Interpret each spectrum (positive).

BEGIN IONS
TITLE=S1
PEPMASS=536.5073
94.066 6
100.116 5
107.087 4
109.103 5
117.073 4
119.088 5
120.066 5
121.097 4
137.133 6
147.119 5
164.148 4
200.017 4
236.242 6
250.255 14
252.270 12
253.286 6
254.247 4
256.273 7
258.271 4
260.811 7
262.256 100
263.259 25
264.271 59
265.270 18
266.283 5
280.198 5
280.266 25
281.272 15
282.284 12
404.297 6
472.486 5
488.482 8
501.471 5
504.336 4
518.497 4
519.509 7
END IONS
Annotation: Best ion formula, uncertain: C34H66NO3+. This spectrum alone may not be enough to confirm it. Eluted at 749 s.

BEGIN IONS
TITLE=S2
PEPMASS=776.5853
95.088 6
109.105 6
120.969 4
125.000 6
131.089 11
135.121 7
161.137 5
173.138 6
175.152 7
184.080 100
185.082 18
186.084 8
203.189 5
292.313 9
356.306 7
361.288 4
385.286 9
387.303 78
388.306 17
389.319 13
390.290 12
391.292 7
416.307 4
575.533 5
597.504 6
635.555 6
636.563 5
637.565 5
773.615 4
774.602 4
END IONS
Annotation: Best ion formula, uncertain: C42H83NO9P+. A better scan would help confirm this. Eluted at 760 s.
Annotated peaks: m/z 120.969 C2H2O4P+ | m/z 125.000 C2H6O4P+ | m/z 597.504 C36H69O6+ | m/z 635.555 C40H75O5+ | m/z 636.563 C36H79NO5P+ | m/z 637.565 C40H78O3P+

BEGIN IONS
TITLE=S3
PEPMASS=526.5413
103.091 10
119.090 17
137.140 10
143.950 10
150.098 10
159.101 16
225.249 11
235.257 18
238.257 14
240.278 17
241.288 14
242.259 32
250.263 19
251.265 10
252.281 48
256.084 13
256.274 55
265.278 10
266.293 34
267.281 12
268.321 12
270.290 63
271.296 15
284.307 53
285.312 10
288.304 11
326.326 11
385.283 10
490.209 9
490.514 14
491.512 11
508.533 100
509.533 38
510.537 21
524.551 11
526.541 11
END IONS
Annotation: Precursor loses H2O to 508.533. Eluted at 765 s.

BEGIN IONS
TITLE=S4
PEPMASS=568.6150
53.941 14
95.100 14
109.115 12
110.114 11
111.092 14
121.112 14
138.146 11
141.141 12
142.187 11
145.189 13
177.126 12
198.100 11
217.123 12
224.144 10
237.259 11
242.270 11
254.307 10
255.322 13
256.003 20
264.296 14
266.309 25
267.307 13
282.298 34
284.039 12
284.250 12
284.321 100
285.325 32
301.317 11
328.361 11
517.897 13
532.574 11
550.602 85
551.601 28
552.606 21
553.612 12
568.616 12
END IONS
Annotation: Precursor loses H2O to 550.602. Small ions: 111.092 C6H11N2+. Eluted at 807 s.

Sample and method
Organism: Homo sapiens
Instrument: maXis
Method: organic extract, maXis
Material: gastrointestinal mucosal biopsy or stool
Study: Human dataset
